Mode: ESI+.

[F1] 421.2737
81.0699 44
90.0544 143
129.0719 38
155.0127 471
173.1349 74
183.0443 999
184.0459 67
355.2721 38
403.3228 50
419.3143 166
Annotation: Composition C21H42O6P+; not identified further. This ion alone may not settle the call. Retention time: 533 s.

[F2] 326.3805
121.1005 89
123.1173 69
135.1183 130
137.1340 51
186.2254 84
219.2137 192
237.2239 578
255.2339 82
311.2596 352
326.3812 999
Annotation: Ion formula probably C22H48N+. Some main peaks are unassigned, so the spectrum may be mixed. Retention time: 526 s.

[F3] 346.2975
121.1021 216 C9H13+
135.1182 167 C10H15+
219.2137 321 C16H27+ loss of C3H13NO4
237.2236 999 C16H29O+ loss of C3H11NO3
238.2275 208
255.2340 152 C16H31O2+ loss of C3H9NO2
311.2603 574 C19H35O3+ loss of H2O + NH3
312.2643 118
329.2711 634 C19H37O4+ loss of NH3
330.2749 164
Annotation: Ion C19H40NO4+, likely [M+NH4]+ of C19H36O4; structure open. Likely class: Glycerolipids. Retention time: 535 s.

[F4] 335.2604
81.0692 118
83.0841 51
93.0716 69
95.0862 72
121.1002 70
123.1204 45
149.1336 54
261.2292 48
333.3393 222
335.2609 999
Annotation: Ion formula probably C21H35O3+. Retention time: 510 s.

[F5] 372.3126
81.0695 127 C6H9+
95.0867 175 C7H11+
109.1003 118
245.2280 565 C18H29+ loss of C3H13NO4
263.2386 999 C18H31O+ loss of C3H11NO3
264.2438 286
337.2097 172
337.2754 549 C21H37O3+ loss of H2O + NH3
338.2814 136
355.2837 148 C21H39O4+ loss of NH3
Annotation: Ion C21H42NO4+, likely [M+NH4]+ of C21H38O4; structure open. Retention time: 540 s.

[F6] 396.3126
99.0814 163 C6H11O+
175.1604 178
177.1654 240 C13H21+
185.1328 183 C14H17+
203.1491 180
203.1847 303
269.2273 283 C20H29+ loss of C3H13NO4
287.2400 999 C20H31O+ loss of C3H11NO3
288.2437 187
379.2875 403 C23H39O4+ loss of NH3
Annotation: Likely the lipid MG 20:4 (C23H38O4, [M+NH4]+). Retention time: 546 s.

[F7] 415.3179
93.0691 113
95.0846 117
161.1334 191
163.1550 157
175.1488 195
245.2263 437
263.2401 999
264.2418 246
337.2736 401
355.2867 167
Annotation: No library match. Ranked ion formulas (unconfirmed): C22H43N2O5+, score 0.30. Mass differences fit C6H6 to 337.2736. Retention time: 551 s.

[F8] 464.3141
95.0851 144 C7H11+
127.0162 168 C2H8O4P+
155.0109 220 C3H8O5P+
183.0447 553
201.0557 118
263.2395 153 C18H31O+
292.3027 342 C20H38N+ loss of C3H9O6P
337.2762 999 C21H37O3+ loss of C2H10NO3P
338.2786 136
464.3147 858 C23H47NO6P+ (precursor)
Annotation: Tentatively the lipid LPE O-18:2 (C23H46NO6P, [M+H]+). A better scan would help confirm this. Retention time: 502 s.

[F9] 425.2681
85.0287 194 C4H5O2+
95.0874 7
109.1036 6
144.1037 24
267.2753 11
285.2832 7
369.3020 39
370.3064 10
423.3088 13
425.2678 999 C25H38NaO4+ (precursor)
Annotation: Ion formula probably C25H38NaO4+. This ion alone may not settle the call. Retention time: 538 s.

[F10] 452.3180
81.0702 59 C6H9+
85.0287 218 C4H5O2+
95.0855 58 C7H11+
147.1188 49 C11H15+
280.3015 379 C19H38N+ loss of C3H9O6P
281.3109 93
378.2794 69 C19H41NO4P+ loss of C3H6O2
450.3255 62
450.3627 94
452.3177 999 C22H47NO6P+ (precursor)
Annotation: Ion formula probably C22H47NO6P+. A better scan would help confirm this. Retention time: 505 s.

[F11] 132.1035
85.8784 22
86.0967 999 C5H12N+ loss of CH2O2
87.0991 131
109.0202 41
115.0574 26
132.1035 666 C6H14NO2+ (precursor)
Annotation: [M+H]+ of C6H13NO2; a weak lead is Leucine, CC(C)CC(N)C(=O)O or something close to it. Likely class: Carboxylic acids and derivatives. Retention time: 536 s.
Chance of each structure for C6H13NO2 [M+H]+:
  Leucine, CC(C)CC(N)C(=O)O (65%)
  Isoleucine, CCC(C)C(N)C(=O)O (5%)
  something else (30%)

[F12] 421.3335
135.1179 59 C10H15+
155.0134 65
161.1360 72
183.0421 110
215.1826 103 C16H23+
321.2568 56
339.2702 59 C24H35O+ loss of C2H10O3
385.3118 999 C26H41O2+ loss of 2 H2O
386.3133 213
419.3122 68
Annotation: [M+H]+ of C26H44O4; a weak lead is CCOC(=O)CCC(C)C1CCC2C3CCC4CC(O)CCC4(C)C3CC(O)C12C or something close to it. Likely class: Steroids and steroid derivatives. Retention time: 525 s.
Chance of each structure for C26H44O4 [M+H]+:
  CCOC(=O)CCC(C)C1CCC2C3CCC4CC(O)CCC4(C)C3CC(O)C12C (19%)
  CCOC(=O)CCC(C)C1CCC2C3CC(O)C4CC(O)CCC4(C)C3CCC12C (6%)
  CCOC(=O)CCC(C)C1CCC2C3C(O)CC4CC(O)CCC4(C)C3CCC12C (5%)
  something else (70%)

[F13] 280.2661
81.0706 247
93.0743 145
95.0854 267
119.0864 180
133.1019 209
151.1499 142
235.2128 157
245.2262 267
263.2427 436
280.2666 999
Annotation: Composition C18H34NO+; not identified further. Retention time: 537 s.

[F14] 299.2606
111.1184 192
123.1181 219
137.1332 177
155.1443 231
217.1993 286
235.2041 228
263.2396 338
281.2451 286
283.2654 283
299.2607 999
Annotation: Ion formula probably C18H35O3+. May be an in-source fragment. Retention time: 536 s.

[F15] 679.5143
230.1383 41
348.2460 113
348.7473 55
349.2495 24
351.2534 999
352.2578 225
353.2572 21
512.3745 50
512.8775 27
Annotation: Likely the lipid MG 16:1 (C19H36O4, [2M+Na]+). This ion alone may not settle the call. Retention time: 524 s.

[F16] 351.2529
109.1020 29 C8H13+
121.1024 40 C9H13+
135.1178 27 C10H15+
243.2135 104 C18H27+ loss of CH9NaO4
261.2246 276 C18H29O+ loss of CH7NaO3
262.2276 27
335.2572 56
348.7504 58
349.2467 145
351.2534 999 C19H36NaO4+ (precursor)
Annotation: Ion formula probably C19H36NaO4+. This ion alone may not settle the call. Retention time: 524 s.

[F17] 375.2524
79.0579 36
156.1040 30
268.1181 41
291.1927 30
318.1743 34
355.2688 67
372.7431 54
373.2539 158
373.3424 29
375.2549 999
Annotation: Ion formula probably C21H36NaO4+. A better scan would help confirm this. Retention time: 507 s.

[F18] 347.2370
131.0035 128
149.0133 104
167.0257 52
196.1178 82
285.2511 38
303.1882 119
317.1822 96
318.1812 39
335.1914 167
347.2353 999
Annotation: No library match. Formula: undetermined. Retention time: 516 s.

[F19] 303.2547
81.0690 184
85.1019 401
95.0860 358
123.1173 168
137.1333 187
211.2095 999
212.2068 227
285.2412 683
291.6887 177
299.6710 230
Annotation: Composition C17H35O4+; not identified further. Some main peaks are unassigned, so the spectrum may be mixed. Retention time: 511 s.

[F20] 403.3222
135.1169 76 C10H15+
147.1206 71
161.1334 72 C12H17+
175.1513 60
187.1488 74 C14H19+
203.1816 56 C15H23+
215.1833 112
385.3132 999 C26H41O2+ loss of H2O
386.3163 311
403.3240 83 C26H43O3+ (precursor)
Annotation: [M+H-H2O]+ of C26H44O4; a weak lead is CCOC(=O)CCC(C)C1CCC2C3CC(O)C4CC(O)CCC4(C)C3CCC12C or something close to it. Likely class: Steroids and steroid derivatives. Retention time: 518 s.
Chance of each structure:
  CCOC(=O)CCC(C)C1CCC2C3CC(O)C4CC(O)CCC4(C)C3CCC12C as [M+H-H2O]+ (24%)
  CCOC(=O)CCC(C)C1CCC2C3CC=C4CC(O)CCC4(C)C3CCC12C as [M+H]+ (16%)
  CCOC(=O)CCC(C)C1CCC2C3C(O)CC4CC(O)CCC4(C)C3CCC12C as [M+H-H2O]+ (12%)
  CCOC(=O)CCC(C)C1CCC2C3CCC4CC(O)CCC4(C)C3CC(O)C12C as [M+H-H2O]+ (6%)
  something else (42%)

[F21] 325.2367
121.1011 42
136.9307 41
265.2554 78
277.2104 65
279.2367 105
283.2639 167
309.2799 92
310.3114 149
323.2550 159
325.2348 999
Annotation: Composition C17H34NaO4+; not identified further. This ion alone may not settle the call. Retention time: 510 s.

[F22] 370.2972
81.0699 126 C6H9+
109.1025 157 C8H13+
135.1190 175 C10H15+
149.1349 126 C11H17+
243.2136 223 C18H27+ loss of C3H13NO4
261.2241 999 C18H29O+ loss of C3H11NO3
262.2254 141
335.1907 125
335.2597 169 C21H35O3+ loss of H2O + NH3
353.2698 562 C21H37O4+ loss of NH3
Annotation: Ion C21H40NO4+, likely [M+NH4]+ of C21H36O4; structure open. Retention time: 513 s.

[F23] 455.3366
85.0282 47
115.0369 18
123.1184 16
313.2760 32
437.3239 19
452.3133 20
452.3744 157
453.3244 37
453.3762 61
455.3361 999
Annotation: Ion formula probably C24H48NaO6+. The call may need more than this one scan. Retention time: 524 s.

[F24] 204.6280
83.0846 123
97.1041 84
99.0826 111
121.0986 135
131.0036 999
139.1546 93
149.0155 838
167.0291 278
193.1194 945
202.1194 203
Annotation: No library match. Formula: undetermined. Retention time: 537 s.

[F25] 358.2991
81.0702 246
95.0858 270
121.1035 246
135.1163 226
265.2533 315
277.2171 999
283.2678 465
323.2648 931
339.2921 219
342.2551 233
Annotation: Composition C20H40NO4+; not identified further. A better scan would help confirm this. Retention time: 504 s.

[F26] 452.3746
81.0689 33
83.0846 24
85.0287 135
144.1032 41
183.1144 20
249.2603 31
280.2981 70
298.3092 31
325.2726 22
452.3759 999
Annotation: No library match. Formula: undetermined. Small ions: 83.0846 C6H11+. Retention time: 518 s.

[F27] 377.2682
119.0875 29 C9H11+
133.1032 32 C10H13+
171.1170 34
185.1346 30 C14H17+ loss of C7H21NaO4
189.1660 37 C14H21+ loss of C7H17NaO4
203.1807 45 C15H23+ loss of C6H15NaO4
245.2285 28 C18H29+ loss of C3H9NaO4
269.2277 95
287.2397 210 C20H31O+ loss of CH7NaO3
377.2682 999 C21H38NaO4+ (precursor)
Annotation: Tentatively the lipid MG 18:2 (C21H38O4, [M+Na]+). This ion alone may not settle the call. Retention time: 549 s.

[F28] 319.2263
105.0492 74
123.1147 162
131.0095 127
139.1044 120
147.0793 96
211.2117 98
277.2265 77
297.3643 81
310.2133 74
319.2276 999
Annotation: Ion formula probably C20H31O3+. A better scan would help confirm this. Retention time: 503 s.

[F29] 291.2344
119.0864 155 C9H11+ loss of C10H20O2
133.1028 400 C10H13+ loss of C9H18O2
135.1200 176
147.0839 129
161.1346 153 C12H17+ loss of C7H14O2
203.1819 339 C15H23+ loss of C4H8O2
217.1949 171 C16H25+ loss of C3H6O2
227.1881 115
245.1929 503 C17H25O+ loss of C2H6O
291.2363 999 C19H31O2+ (precursor)
Annotation: Ion formula probably C19H31O2+. Retention time: 516 s.

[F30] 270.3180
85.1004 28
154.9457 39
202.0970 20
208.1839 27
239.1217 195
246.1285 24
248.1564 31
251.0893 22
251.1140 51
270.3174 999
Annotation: Ion formula probably C18H40N+. A better scan would help confirm this. Retention time: 522 s.

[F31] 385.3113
81.0679 94
119.0847 65
121.1024 77 C9H13+
133.1020 89 C10H13+
135.1205 108
149.1365 70
159.1178 62 C12H15+
215.1805 67 C16H23+ loss of C10H18O2
339.2750 63
385.3113 999 C26H41O2+ (precursor)
Annotation: Composition C26H41O2+; not identified further. Likely class: Steroids and steroid derivatives. Retention time: 517 s.
Chance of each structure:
  CCOC(=O)CCC(C)C1CCC2C3CCC4CC(O)CCC4(C)C3CC(O)C12C as [M+H-2H2O]+ (16%)
  CCOC(=O)CCC(C)C1CCC2C3CC=C4CC(O)CCC4(C)C3CCC12C as [M+H-H2O]+ (6%)
  CCOC(=O)CCC(C)C1CCC2C3CC(O)C4CC(O)CCC4(C)C3CCC12C as [M+H-2H2O]+ (5%)
  something else (73%)

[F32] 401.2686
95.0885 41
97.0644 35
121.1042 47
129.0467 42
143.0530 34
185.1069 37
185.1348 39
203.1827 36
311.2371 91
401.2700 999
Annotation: Ion formula probably C25H37O4+. A better scan would help confirm this. Retention time: 547 s.

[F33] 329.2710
83.0855 133 C6H11+
121.1024 259 C9H13+
135.1185 198 C10H15+ loss of C9H22O4
219.2131 460 C16H27+ loss of C3H10O4
237.2236 999 C16H29O+ loss of C3H8O3
238.2278 222
311.2612 490 C19H35O3+ loss of H2O
312.2627 143
327.3844 289
329.2693 235 C19H37O4+ (precursor)
Annotation: Likely the lipid MG 16:1 (C19H36O4, [M+H]+). Retention time: 529 s.

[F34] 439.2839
98.9853 48 H4O4P+
127.0163 67 C2H8O4P+
155.0119 136 C3H8O5P+
183.0433 634 C5H12O5P+
184.0481 39
201.0540 98 C5H14O6P+
313.2750 999 C19H37O3+ loss of C2H7O4P
314.2788 178
421.2722 315 C21H42O6P+ loss of H2O
422.2758 43
Annotation: [M+H]+ of C21H43O7P; a weak lead is CCCCCCCCCCCCCCCC(=O)OCC(O)COP(=O)(O)OCC or something close to it. Likely class: Glycerophospholipids. Retention time: 531 s.
Chance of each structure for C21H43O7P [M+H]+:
  CCCCCCCCCCCCCCCC(=O)OCC(O)COP(=O)(O)OCC (65%)
  CCCCCCCCCCCCCCCC(=O)OCC(O)COP(=O)(OC)OC (7%)
  something else (28%)

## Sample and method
Organism: Mus musculus
Instrument: maXis
Preparation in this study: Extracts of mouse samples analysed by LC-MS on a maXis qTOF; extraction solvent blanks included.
Run details: model: MUP-uPA; genotype: Cd8a knockout
Data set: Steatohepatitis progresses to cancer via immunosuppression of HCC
Tags: HCC, NAFLD, NASH
Repository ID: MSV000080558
